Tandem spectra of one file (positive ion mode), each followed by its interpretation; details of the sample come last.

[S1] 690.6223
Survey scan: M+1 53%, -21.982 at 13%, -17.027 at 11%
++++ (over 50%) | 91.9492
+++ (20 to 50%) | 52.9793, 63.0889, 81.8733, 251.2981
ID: Likely inorganic or metal-containing ion. (p = 0.65). Eluted at 1391 s. Collision energy 27.5.

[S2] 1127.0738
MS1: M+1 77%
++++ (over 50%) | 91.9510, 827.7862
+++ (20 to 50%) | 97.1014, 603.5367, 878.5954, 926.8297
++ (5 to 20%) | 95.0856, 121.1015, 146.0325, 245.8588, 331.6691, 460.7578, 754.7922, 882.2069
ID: The ion is C73H140NO6+. A better scan would help confirm this. Much of the strong signal is not assigned to this ion. Eluted at 1404 s. Collision energy 27.5.

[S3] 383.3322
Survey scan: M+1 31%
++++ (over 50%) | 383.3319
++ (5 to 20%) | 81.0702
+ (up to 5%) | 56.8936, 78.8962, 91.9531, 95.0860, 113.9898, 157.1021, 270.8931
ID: Ion formula probably C27H43O+. Likely class: Steroids and steroid derivatives. A better scan would help confirm this. (p = 0.72). Eluted at 1428 s. Collision energy 27.5.
Peak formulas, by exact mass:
383.3319 C27H43O+ precursor
157.1021 C12H13+
95.0860 C7H11+
81.0702 C6H9+
Structure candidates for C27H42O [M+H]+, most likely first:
3,5-cholestadien-7-one, CC(C)CCCC(C)C1CCC2C3C(=O)C=C4C=CCCC4(C)C3CCC12C: 0.22
CC(C)CCCC(C)C1CCC2C3=CC=C4CC(=O)CCC4(C)C3CCC21C: 0.05
CC(C)CCCC(C)C1CCC2C3C(C=O)=C4C=CCCC4(C)C3CCC12C: 0.05
CC(C)CCCC(C)C1CCC2C3CC(=O)C4=CC=CCC4(C)C3CCC12C: 0.03
none of these: 0.65

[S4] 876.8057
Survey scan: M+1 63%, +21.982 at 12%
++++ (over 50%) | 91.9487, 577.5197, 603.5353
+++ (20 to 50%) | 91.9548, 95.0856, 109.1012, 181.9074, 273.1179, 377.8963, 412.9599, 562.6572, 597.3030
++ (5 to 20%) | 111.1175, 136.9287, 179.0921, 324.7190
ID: Ion formula probably C55H106NO6+. Eluted at 1440 s. Collision energy 27.5.

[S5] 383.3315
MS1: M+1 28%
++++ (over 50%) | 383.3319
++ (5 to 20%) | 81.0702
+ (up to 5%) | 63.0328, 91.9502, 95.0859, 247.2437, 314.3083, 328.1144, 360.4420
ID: Ion formula probably C27H43O+. (p = 0.66). Eluted at 1450 s. Collision energy 27.5.
Peak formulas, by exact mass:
383.3319 C27H43O+ precursor
247.2437 C18H31+
95.0859 C7H11+
81.0702 C6H9+
Structure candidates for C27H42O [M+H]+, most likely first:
3,5-cholestadien-7-one, CC(C)CCCC(C)C1CCC2C3C(=O)C=C4C=CCCC4(C)C3CCC12C: 0.39
CC(C)CCCC(C)C1CCC2C3C(C=O)=C4C=CCCC4(C)C3CCC12C: 0.07
none of these: 0.54

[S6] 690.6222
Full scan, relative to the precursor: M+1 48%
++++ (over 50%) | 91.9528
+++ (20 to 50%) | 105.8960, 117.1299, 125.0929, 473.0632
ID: The ion is C47H80NO2+. A better scan would help confirm this. Much of the strong signal is not assigned to this ion. Eluted at 1435 s. Collision energy 27.5.

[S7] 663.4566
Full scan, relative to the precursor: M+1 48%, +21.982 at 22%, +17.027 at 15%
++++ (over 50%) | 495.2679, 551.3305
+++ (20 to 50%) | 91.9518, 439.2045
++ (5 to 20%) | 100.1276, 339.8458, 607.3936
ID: Likely Tris(2,4-di-tert-butylphenyl)phosphate, CC(C)(C)c1ccc(OP(=O)(Oc2ccc(C(C)(C)C)cc2C(C)(C)C)Oc2ccc(C(C)(C)C)cc2C(C)(C)C)c(C(C)(C)C)c1 or a close isomer (C42H63O4P, [M+H]+). (p = 0.86). Eluted at 1447 s. Collision energy 27.5.
Peak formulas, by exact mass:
607.3936 C38H56O4P+
551.3305 C34H48O4P+
495.2679 C30H40O4P+
439.2045 C26H32O4P+
Structure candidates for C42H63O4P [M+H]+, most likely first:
Tris(2,4-di-tert-butylphenyl)phosphate, CC(C)(C)c1ccc(OP(=O)(Oc2ccc(C(C)(C)C)cc2C(C)(C)C)Oc2ccc(C(C)(C)C)cc2C(C)(C)C)c(C(C)(C)C)c1: 0.38
tris(3,5-ditert-butylphenyl) phosphate, CC(C)(C)c1cc(OP(=O)(Oc2cc(C(C)(C)C)cc(C(C)(C)C)c2)Oc2cc(C(C)(C)C)cc(C(C)(C)C)c2)cc(C(C)(C)C)c1: 0.04
none of these: 0.58

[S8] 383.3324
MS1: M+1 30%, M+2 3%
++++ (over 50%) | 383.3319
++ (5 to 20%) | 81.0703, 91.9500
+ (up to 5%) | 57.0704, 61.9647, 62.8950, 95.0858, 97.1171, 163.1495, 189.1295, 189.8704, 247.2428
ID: Ion formula probably C27H43O+. A better scan would help confirm this. (p = 0.71). Eluted at 1406 s. Collision energy 27.5.
Peak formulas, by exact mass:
383.3319 C27H43O+ precursor
247.2428 C18H31+
189.1295 C13H17O+
163.1495 C12H19+
95.0858 C7H11+
81.0703 C6H9+
57.0704 C4H9+
Structure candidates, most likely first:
3,5-cholestadien-7-one, CC(C)CCCC(C)C1CCC2C3C(=O)C=C4C=CCCC4(C)C3CCC12C as [M+H]+: 0.14
CC(C)CCCC(C)C1CCC2C3C(C=O)=C4C=CCCC4(C)C3CCC12C as [M+H]+: 0.05
7-Oxocholesterol, CC(C)CCCC(C)C1CCC2C3C(=O)C=C4CC(O)CCC4(C)C3CCC12C as [M+H-H2O]+: 0.05
none of these: 0.76

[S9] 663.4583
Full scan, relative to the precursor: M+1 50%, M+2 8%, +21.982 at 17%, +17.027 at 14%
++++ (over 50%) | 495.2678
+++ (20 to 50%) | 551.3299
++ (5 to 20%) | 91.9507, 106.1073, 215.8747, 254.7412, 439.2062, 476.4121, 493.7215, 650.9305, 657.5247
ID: Likely Tris(2,4-di-tert-butylphenyl)phosphate, CC(C)(C)c1ccc(OP(=O)(Oc2ccc(C(C)(C)C)cc2C(C)(C)C)Oc2ccc(C(C)(C)C)cc2C(C)(C)C)c(C(C)(C)C)c1 or a close isomer (C42H63O4P, [M+H]+). (p = 0.84). Eluted at 1402 s. Collision energy 27.5.
Peak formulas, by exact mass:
551.3299 C34H48O4P+
495.2678 C30H40O4P+
439.2062 C26H32O4P+
Structure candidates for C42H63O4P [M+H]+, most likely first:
Tris(2,4-di-tert-butylphenyl)phosphate, CC(C)(C)c1ccc(OP(=O)(Oc2ccc(C(C)(C)C)cc2C(C)(C)C)Oc2ccc(C(C)(C)C)cc2C(C)(C)C)c(C(C)(C)C)c1: 0.37
tris(3,5-ditert-butylphenyl) phosphate, CC(C)(C)c1cc(OP(=O)(Oc2cc(C(C)(C)C)cc(C(C)(C)C)c2)Oc2cc(C(C)(C)C)cc(C(C)(C)C)c2)cc(C(C)(C)C)c1: 0.04
none of these: 0.59

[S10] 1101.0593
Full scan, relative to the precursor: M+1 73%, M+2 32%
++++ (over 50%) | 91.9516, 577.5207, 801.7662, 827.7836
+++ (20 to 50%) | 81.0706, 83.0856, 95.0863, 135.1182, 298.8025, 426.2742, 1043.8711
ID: The ion is C71H138NO6+. Likely class: Glycerolipids. (p = 1.00). Eluted at 1406 s. Collision energy 27.5.
Peak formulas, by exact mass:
827.7836 C55H103O4+
801.7662 C53H101O4+
135.1182 C10H15+
95.0863 C7H11+
83.0856 C6H11+
81.0706 C6H9+

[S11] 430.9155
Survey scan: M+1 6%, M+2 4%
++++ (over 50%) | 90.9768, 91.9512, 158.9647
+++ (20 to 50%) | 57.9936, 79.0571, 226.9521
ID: Likely inorganic or metal-containing ion. (p = 0.80). Eluted at 1436 s. Collision energy 27.5.

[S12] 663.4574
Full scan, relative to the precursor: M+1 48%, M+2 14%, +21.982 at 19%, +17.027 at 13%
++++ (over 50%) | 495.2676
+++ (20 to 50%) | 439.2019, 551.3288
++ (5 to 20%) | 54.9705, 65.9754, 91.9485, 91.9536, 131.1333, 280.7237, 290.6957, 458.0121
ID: [M+H]+ of C42H63O4P; best candidate, uncertain: Tris(2,4-di-tert-butylphenyl)phosphate, CC(C)(C)c1ccc(OP(=O)(Oc2ccc(C(C)(C)C)cc2C(C)(C)C)Oc2ccc(C(C)(C)C)cc2C(C)(C)C)c(C(C)(C)C)c1. A better scan would help confirm this. (p = 0.64). Eluted at 1424 s. Collision energy 27.5.
Peak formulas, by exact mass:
551.3288 C34H48O4P+
495.2676 C30H40O4P+
439.2019 C26H32O4P+
Structure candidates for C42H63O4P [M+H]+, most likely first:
Tris(2,4-di-tert-butylphenyl)phosphate, CC(C)(C)c1ccc(OP(=O)(Oc2ccc(C(C)(C)C)cc2C(C)(C)C)Oc2ccc(C(C)(C)C)cc2C(C)(C)C)c(C(C)(C)C)c1: 0.64
tris(3,5-ditert-butylphenyl) phosphate, CC(C)(C)c1cc(OP(=O)(Oc2cc(C(C)(C)C)cc(C(C)(C)C)c2)Oc2cc(C(C)(C)C)cc(C(C)(C)C)c2)cc(C(C)(C)C)c1: 0.06
none of these: 0.30

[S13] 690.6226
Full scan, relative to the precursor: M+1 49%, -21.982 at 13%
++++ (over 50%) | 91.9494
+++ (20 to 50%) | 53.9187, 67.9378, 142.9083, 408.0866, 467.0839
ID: Likely inorganic or metal-containing ion. (p = 0.65). Eluted at 1413 s. Collision energy 27.5.

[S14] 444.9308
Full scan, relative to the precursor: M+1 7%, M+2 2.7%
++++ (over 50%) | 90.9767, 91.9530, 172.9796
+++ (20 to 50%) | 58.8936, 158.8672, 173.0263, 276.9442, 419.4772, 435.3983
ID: Likely inorganic or metal-containing ion. (p = 0.65). Eluted at 1447 s. Collision energy 27.5.

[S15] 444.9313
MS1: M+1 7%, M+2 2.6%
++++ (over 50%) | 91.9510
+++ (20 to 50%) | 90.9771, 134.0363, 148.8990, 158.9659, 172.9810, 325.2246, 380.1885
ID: Likely inorganic or metal-containing ion. (p = 0.65). Eluted at 1424 s. Collision energy 27.5.

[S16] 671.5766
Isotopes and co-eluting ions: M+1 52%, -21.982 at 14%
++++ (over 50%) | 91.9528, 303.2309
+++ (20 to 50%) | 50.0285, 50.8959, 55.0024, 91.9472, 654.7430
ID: Likely inorganic or metal-containing ion. (p = 0.65). Eluted at 1459 s. Collision energy 27.5.

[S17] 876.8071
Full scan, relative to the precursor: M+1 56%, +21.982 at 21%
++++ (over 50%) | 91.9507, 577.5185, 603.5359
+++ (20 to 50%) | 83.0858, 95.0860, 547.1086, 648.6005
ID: The ion is C55H106NO6+. Likely class: Glycerolipids. A better scan would help confirm this. (p = 0.91). Eluted at 1396 s. Collision energy 27.5.
Peak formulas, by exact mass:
648.6005 C41H78NO4+
603.5359 C39H71O4+
577.5185 C37H69O4+
95.0860 C7H11+
83.0858 C6H11+

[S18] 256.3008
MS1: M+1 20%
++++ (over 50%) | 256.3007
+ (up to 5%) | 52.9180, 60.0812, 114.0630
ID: Ion formula probably C17H38N+. Eluted at 1394 s. Collision energy 27.5.

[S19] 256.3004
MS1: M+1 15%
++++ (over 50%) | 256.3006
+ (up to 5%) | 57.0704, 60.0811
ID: Likely Trimethyltetradecylammonium, CCCCCCCCCCCCCC[N+](C)(C)C or a close isomer (C17H38N, [M]+). Likely class: Organonitrogen compounds. (p = 0.79). Eluted at 1417 s. Collision energy 27.5.
Peak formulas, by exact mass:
256.3006 C17H38N+ precursor
60.0811 C3H10N+
57.0704 C4H9+
Structure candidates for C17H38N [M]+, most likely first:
Trimethyltetradecylammonium, CCCCCCCCCCCCCC[N+](C)(C)C: 0.47
none of these: 0.53

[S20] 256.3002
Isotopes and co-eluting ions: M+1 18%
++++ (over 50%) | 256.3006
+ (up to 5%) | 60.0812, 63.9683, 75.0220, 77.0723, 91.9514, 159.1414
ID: Ion formula probably C17H38N+. Eluted at 1439 s. Collision energy 27.5.

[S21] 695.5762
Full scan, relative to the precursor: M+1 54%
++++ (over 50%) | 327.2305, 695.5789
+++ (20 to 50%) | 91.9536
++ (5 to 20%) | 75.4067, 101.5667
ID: Likely the lipid CE 20:4 (C47H76O2, [M+Na]+). Another ion of the same compound would help confirm this. (p = 0.88). Eluted at 1442 s. Collision energy 27.5.

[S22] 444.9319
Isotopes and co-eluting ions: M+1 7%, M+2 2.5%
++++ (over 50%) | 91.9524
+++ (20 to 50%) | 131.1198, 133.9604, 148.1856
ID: Likely inorganic or metal-containing ion. A better scan would help confirm this. (p = 0.78). Eluted at 1402 s. Collision energy 27.5.

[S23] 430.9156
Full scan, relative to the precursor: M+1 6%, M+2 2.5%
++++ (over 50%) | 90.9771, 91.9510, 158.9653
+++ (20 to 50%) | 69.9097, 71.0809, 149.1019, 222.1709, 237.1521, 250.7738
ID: Likely inorganic or metal-containing ion. (p = 0.65). Eluted at 1390 s. Collision energy 27.5.

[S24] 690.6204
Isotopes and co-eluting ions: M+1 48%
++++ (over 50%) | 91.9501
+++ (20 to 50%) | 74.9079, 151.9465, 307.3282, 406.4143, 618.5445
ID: Likely inorganic or metal-containing ion. (p = 0.65). Eluted at 1457 s. Collision energy 27.5.

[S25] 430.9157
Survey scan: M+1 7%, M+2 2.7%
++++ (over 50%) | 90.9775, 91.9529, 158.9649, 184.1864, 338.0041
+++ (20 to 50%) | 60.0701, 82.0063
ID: Likely inorganic or metal-containing ion. A better scan would help confirm this. (p = 0.78). Eluted at 1412 s. Collision energy 27.5.

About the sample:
Organism: Mus musculus
Acquired on: Thermo Q Exactive Orbitrap
Material: blood plasma
Treatment: dimethyl fumarate
Medium: linoleic acid-enriched diet
Sample metadata: diet: LA; sample source: Plasma; chromatography: Reversed phase; Thermo Acclaim C30 (150 x 2.1mm,3um)
Dataset: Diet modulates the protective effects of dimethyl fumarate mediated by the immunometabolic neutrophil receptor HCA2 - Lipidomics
